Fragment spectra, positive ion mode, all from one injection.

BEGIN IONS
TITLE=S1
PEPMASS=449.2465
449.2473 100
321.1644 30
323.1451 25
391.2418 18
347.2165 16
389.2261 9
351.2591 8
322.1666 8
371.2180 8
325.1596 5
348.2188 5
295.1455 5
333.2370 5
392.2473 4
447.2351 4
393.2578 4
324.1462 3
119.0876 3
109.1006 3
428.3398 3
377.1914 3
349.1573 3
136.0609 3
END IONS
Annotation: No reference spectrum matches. Ranked ion formulas (unconfirmed): C24H37N2O4S+ (score 0.11, explains 92%). Precursor loses C2H4O2 to 389.2261. RT = 364 s

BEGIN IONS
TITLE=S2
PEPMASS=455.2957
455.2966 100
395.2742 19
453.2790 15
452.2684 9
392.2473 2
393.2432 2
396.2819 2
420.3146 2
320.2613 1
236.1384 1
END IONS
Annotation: C23H44NaO7+; most likely C23H44O7 as [M+Na]+. No structure assigned. RT = 316 s

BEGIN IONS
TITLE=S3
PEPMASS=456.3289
338.2679 100 C20H36NO3+
453.2798 41
339.2719 19
454.2849 18
154.0864 15 C8H12NO2+
98.0603 14 C5H8NO+
320.2567 10 C20H34NO2+
217.1925 10 C16H25+
395.2719 7
393.2587 7 C23H37O5+
351.2524 5 C21H35O4+
133.1019 5 C10H13+
396.2789 5 C22H38NO5+
234.2212 5 C16H28N+
87.0444 4 C4H7O2+
END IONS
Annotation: Tentative composition C25H46NO6+. (p = 0.65). RT = 349 s

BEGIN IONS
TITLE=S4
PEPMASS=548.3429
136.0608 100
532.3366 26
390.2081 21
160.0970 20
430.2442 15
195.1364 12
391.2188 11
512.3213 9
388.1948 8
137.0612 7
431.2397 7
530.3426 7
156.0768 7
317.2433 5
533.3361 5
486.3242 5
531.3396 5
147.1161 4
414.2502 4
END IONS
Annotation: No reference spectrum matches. Ranked ion formulas (unconfirmed): C27H50NO10+ (score 0.37, explains 84%). RT = 305 s

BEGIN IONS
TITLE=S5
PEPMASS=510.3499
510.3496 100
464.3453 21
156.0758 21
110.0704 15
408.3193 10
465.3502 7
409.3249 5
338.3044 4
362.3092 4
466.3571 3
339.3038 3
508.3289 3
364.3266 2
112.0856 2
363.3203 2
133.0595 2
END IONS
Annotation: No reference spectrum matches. Ranked ion formulas (unconfirmed): C27H48N3O6+ (score 0.23, explains 91%). Precursor loses CO2 to 466.3571, CH2O2 to 464.3453. RT = 361 s

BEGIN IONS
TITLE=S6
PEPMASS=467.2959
467.2954 100 C24H44NaO7+ (precursor)
407.2751 17 C22H40NaO5+
465.2811 11
408.2777 7
351.2651 5
465.2496 4
295.1463 4
304.2619 4
365.2672 3
110.0713 3
363.2470 3 C20H36NaO4+
420.2849 3
136.0614 3
126.0539 3
389.2670 2
325.1558 2
350.2692 2
133.0997 2
464.2741 2
130.0490 2
367.2585 2
156.0712 2
349.1615 2
121.1012 2 C9H13+
253.1071 2
195.0662 2 C10H11O4+
364.2572 2
304.2289 1
END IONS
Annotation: Tentative composition C24H44NaO7+. A better scan would help confirm this. (p = 0.76). RT = 351 s

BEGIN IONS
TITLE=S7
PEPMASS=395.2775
317.2464 100 C21H33O2+
195.1357 69 C12H19O2+
131.0852 41 C10H11+
133.1011 35 C10H13+
119.0849 29 C9H11+
145.1005 27 C11H13+
147.1165 25 C11H15+
81.0328 24 C5H5O+
135.1167 24 C10H15+
95.0864 23 C7H11+
95.0486 23 C6H7O+
121.0636 21 C8H9O+
107.0860 20 C8H11+
159.1160 20 C12H15+
135.0782 19
318.2499 19
105.0691 18 C8H9+
153.1264 18 C10H17O+
93.0701 18 C7H9+
193.1194 17
378.2982 16
149.0937 15
171.1180 15 C13H15+
147.0800 14 C10H11O+
185.1315 13 C14H17+
203.1425 13 C14H19O+
121.1002 13 C9H13+
129.0699 13 C10H9+
END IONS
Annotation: C23H39O5+; most likely C23H38O5 as [M+H]+. No structure assigned. (p = 0.72). RT = 322 s

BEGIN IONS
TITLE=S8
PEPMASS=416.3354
398.3250 100 C23H44NO4+
399.3267 32
146.0813 31 C6H12NO3+
414.3193 30
128.0701 28 C6H10NO2+
298.2699 19
416.3312 10
254.2451 10 C16H32NO+
340.2796 6
121.0984 6
396.3109 5
109.0987 5
280.2620 4 C18H34NO+
356.2921 4
414.2700 4
270.2490 4
END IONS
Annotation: C23H46NO5+; most likely C23H45NO5 as [M+H]+. No structure assigned. (p = 0.86). RT = 363 s

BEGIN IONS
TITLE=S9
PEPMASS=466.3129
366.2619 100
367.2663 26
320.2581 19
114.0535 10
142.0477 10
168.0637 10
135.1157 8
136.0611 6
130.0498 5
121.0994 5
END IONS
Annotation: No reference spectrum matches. Ranked ion formulas (unconfirmed): C24H45NNaO6+ (score 0.11, explains 97%). Precursor loses C6H10O4 to 320.2581. RT = 369 s

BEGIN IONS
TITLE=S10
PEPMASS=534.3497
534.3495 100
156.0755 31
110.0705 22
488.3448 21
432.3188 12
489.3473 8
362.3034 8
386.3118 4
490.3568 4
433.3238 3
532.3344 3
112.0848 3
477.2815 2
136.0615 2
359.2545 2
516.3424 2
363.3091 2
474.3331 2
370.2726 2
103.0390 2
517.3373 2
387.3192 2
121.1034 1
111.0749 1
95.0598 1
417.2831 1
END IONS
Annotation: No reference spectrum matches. Ranked ion formulas (unconfirmed): C29H48N3O6+ (score 0.20, explains 94%). Precursor loses CO2 to 490.3568, CH2O2 to 488.3448. RT = 356 s

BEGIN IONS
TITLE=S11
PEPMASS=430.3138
317.2466 100 C21H33O2+
193.1213 82 C12H17O2+
211.1324 72 C12H19O3+
201.1632 45 C15H21+
121.1001 41 C9H13+
131.0846 39 C10H11+
135.1164 33 C10H15+
219.1759 33 C15H23O+
375.2475 33
159.1171 32 C12H15+
147.1168 31 C11H15+
133.1008 31 C10H13+
145.0993 30 C11H13+
318.2449 28 C20H32NO2+
185.1287 24
121.0625 24
333.2368 24
119.0851 23 C9H11+
95.0851 22 C7H11+
299.2397 21 C21H31O+
149.0954 20 C10H13O+
331.2255 20 C21H31O3+
373.2335 19
93.0702 19 C7H9+
81.0328 18 C5H5O+
135.0805 18 C9H11O+
137.0977 18 C9H13O+
157.0995 18 C12H13+
END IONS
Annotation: Tentative composition C23H44NO6+. Another ion of the same compound would help confirm this. (p = 0.60). RT = 374 s

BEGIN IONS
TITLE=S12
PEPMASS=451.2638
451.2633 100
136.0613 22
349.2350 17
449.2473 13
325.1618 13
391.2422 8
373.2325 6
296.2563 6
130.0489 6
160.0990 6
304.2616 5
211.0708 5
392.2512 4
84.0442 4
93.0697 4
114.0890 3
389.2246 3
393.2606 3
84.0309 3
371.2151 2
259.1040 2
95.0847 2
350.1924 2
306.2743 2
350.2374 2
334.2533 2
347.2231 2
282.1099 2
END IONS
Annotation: Tentative composition C25H39O7+. A better scan would help confirm this. RT = 370 s

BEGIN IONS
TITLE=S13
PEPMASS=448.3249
195.1371 100 C12H19O2+
235.1673 41 C15H23O2+
317.2455 18 C21H33O2+
193.1207 18 C12H17O2+
235.1267 16
211.1313 13 C12H19O3+
121.0648 12 C8H9O+
196.1411 11
133.1008 9 C10H13+
131.0849 9 C10H11+
226.1207 9 C15H16NO+
81.0343 7 C5H5O+
309.1365 7
267.1268 7
121.1002 6 C9H13+
236.1720 6
159.1157 6 C12H15+
135.0790 6 C9H11O+
351.2485 6
245.1062 6
318.2499 5
157.1015 5 C12H13+
349.2028 5
175.1110 5 C12H15O+
119.0857 5 C9H11+
174.0707 5
145.1010 5 C11H13+
107.0847 5 C8H11+
END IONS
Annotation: C23H46NO7+; most likely C23H42O7 as [M+NH4]+. No structure assigned. Another ion of the same compound would help confirm this. (p = 0.90). RT = 322 s

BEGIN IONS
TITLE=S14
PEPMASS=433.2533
433.2535 100 C23H38NaO6+ (precursor)
331.2211 31 C19H32NaO3+
373.2320 18 C21H34NaO4+
272.2596 8
375.2455 8
377.2664 7
187.1456 5
430.2837 5
95.0869 5 C7H11+
254.2446 4
93.0691 4
109.0996 4
135.1157 4
301.2526 4
431.2804 4
133.0983 4
374.2362 4
121.1013 4 C9H13+
149.1336 3 C11H17+
317.2422 3 C19H34NaO2+
355.2246 3
327.1756 3 C15H28NaO6+
332.2224 3
431.2392 3
95.0499 3 C6H7O+
79.0555 3 C6H7+
123.1169 3 C9H15+
415.2951 3
END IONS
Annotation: Tentative composition C23H38NaO6+. (p = 0.57). RT = 366 s

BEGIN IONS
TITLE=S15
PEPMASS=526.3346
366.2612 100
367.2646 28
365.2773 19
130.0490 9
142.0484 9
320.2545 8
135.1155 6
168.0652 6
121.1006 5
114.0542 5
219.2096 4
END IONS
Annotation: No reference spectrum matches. Ranked ion formulas (unconfirmed): C28H48NO8+ (score 0.37, explains 97%); C26H49NNaO8+ (score 0.12, explains 100%); C32H48NO3S+ (score 0.09, explains 97%). RT = 376 s

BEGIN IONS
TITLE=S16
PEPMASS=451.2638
451.2638 100 C23H40NaO7+ (precursor)
325.1598 19 C15H26NaO6+
349.2317 12 C19H34NaO4+
391.2424 11 C21H36NaO5+
449.2491 9
373.2317 7 C21H34NaO4+
321.1681 4 C16H26NaO5+
351.2459 4
350.2358 3
326.1665 3
392.2502 3
393.2541 3
195.1383 2 C12H19O2+
389.2262 2 C21H34NaO5+
374.2328 2
375.2450 2
125.0210 1 C4H6NaO3+
223.1311 1
327.1661 1
321.1317 1 C15H22NaO6+
121.0654 1 C8H9O+
223.0812 1 C8H15O7+
347.2205 1
325.1081 1
433.2532 1 C23H38NaO6+
196.1390 1
265.1234 1
355.2095 1
END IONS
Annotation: Tentative composition C23H40NaO7+. (p = 0.51). RT = 344 s

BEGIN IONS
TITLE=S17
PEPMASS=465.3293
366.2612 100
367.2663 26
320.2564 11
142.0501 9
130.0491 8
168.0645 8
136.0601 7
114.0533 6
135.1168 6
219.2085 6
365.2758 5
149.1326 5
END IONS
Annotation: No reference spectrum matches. Ranked ion formulas (unconfirmed): C26H45N2O5+ (score 0.16, explains 97%). RT = 368 s

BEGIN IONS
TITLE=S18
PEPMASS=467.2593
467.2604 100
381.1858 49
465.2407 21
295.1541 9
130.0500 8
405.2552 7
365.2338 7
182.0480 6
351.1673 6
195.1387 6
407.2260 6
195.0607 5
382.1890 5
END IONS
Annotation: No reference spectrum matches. No confident formula. RT = 336 s

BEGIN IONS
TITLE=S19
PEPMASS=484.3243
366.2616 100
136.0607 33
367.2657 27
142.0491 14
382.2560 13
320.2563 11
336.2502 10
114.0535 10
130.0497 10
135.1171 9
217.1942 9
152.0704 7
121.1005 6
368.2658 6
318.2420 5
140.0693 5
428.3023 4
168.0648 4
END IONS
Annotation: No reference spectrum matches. Ranked ion formulas (unconfirmed): C26H46NO7+ (score 0.44, explains 97%); C24H47NNaO7+ (score 0.12, explains 100%). RT = 357 s

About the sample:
Source given for the study: food metagenome
MS platform: maXis
Preparation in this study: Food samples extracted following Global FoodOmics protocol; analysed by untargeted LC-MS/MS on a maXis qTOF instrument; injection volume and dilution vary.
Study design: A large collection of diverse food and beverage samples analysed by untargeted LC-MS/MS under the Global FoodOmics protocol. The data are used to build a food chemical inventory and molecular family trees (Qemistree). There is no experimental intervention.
Material: avocado
Method: dilution 1x
Dataset: GFOP - subsets - Qemistree
